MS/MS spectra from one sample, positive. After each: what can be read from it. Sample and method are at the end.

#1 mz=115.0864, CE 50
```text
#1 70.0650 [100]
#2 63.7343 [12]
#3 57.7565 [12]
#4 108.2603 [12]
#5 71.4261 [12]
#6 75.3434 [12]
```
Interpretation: C5H11N2O+; most likely C5H10N2O as [M+H]+. No structure assigned. Likely class: Carboxylic acids and derivatives. A better scan would help confirm this. RT = 513 s.
Ranked candidates for C5H10N2O [M+H]+: prolinamide, NC(=O)C1CCCN1 0.29; 3-aminopiperidin-2-one, NC1CCCNC1=O 0.03; none of these 0.68
Fragment ions: 70.0650 C4H8N+

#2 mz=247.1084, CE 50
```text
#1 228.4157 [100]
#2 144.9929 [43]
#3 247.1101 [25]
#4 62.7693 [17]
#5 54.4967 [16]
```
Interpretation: Composition C8H20N2NaO3S+; not identified further. This ion alone may not settle the call. Some main peaks are unassigned, so the spectrum may be mixed. RT = 514 s

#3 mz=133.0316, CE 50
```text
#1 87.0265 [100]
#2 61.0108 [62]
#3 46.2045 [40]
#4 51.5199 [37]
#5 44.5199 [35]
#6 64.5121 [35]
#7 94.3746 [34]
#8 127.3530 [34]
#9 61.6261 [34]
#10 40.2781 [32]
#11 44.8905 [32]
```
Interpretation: Composition C5H9O2S+; not identified further. Some main peaks are unassigned, so the spectrum may be mixed. The spectrum may be mixed. RT = 513 s

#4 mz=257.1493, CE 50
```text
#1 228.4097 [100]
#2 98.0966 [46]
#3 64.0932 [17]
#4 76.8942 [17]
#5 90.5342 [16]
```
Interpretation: Tentative composition C12H21N2O4+. A better scan would help confirm this. Some main peaks are unassigned, so the spectrum may be mixed. RT = 513 s

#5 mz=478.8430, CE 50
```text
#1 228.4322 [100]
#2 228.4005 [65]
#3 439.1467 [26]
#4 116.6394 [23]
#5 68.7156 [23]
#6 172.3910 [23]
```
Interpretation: Reads as inorganic or metal-containing ion. A better scan would help confirm this. RT = 514 s

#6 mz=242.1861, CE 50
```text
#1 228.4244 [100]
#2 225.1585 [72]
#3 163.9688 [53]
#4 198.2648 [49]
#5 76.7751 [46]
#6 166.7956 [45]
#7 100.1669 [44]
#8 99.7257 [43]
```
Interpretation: Composition C12H24N3O2+; not identified further. A better scan would help confirm this. Some main peaks are unassigned, so the spectrum may be mixed. RT = 514 s

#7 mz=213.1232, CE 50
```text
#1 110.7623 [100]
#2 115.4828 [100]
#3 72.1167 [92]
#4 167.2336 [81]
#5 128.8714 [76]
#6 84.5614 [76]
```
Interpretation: Composition C10H17N2O3+; not identified further. A better scan would help confirm this. Some main peaks are unassigned, so the spectrum may be mixed. RT = 514 s

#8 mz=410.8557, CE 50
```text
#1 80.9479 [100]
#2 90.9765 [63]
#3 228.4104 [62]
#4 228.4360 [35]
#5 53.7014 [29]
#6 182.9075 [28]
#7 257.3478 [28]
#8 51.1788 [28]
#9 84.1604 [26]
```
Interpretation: Probably not a sample metabolite as such: salt cluster ion, C4O4Cl2F6Na5+. A better scan would help confirm this. RT = 513 s

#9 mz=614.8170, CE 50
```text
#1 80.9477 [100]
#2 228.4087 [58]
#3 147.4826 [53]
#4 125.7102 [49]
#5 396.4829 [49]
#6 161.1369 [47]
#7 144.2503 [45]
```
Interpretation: Reads as inorganic or metal-containing ion. A better scan would help confirm this. RT = 513 s

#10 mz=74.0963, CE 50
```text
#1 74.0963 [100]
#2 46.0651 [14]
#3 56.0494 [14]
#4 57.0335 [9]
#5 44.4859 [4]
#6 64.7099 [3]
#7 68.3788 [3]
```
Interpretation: Composition C4H12N+; not identified further. RT = 514 s

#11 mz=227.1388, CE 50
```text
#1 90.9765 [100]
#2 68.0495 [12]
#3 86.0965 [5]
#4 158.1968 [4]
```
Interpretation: Composition C11H19N2O3+; not identified further. A better scan would help confirm this. Some main peaks are unassigned, so the spectrum may be mixed. The spectrum may be mixed. RT = 513 s

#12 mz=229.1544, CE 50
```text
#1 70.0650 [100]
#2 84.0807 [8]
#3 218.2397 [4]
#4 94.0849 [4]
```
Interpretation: C11H21N2O3+; most likely C11H20N2O3 as [M+H]+. No structure assigned. Likely class: Carboxylic acids and derivatives. RT = 513 s.
Fragment ions: 70.0650 C4H8N+; 84.0807 C5H10N+

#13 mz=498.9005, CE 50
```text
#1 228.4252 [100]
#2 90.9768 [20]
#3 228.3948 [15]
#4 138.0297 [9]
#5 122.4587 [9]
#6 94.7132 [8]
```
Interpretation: Reads as inorganic or metal-containing ion. A better scan would help confirm this. RT = 512 s

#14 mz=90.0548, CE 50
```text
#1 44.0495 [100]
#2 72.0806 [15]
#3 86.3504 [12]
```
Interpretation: Tentatively Alanine, CC(N)C(=O)O (C3H7NO2, [M+H]+). Likely class: Carboxylic acids and derivatives. RT = 514 s.
Ranked candidates for C3H7NO2 [M+H]+: Alanine, CC(N)C(=O)O 0.51; Sarcosine, CNCC(=O)O 0.13; none of these 0.36
Fragment ions: 44.0495 C2H6N+

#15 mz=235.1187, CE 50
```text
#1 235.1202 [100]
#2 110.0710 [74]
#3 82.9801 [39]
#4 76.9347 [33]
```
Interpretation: Likely Cyclo(his-pro), O=C1C(Cc2cnc[nH]2)N=C(O)C2CCCN12 (C11H14N4O2, [M+H]+). Likely class: Carboxylic acids and derivatives. A better scan would help confirm this. RT = 514 s.
Ranked candidates for C11H14N4O2 [M+H]+: Cyclo(his-pro), O=C1C(Cc2cnc[nH]2)N=C(O)C2CCCN12 0.87; none of these 0.13
Fragment ions: 110.0710 C5H8N3+ histidine immonium; 235.1202 precursor

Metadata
MS platform: Thermo Orbitrap Exploris 240
Run type: blank
Run details: material: Bacterial cells
Study: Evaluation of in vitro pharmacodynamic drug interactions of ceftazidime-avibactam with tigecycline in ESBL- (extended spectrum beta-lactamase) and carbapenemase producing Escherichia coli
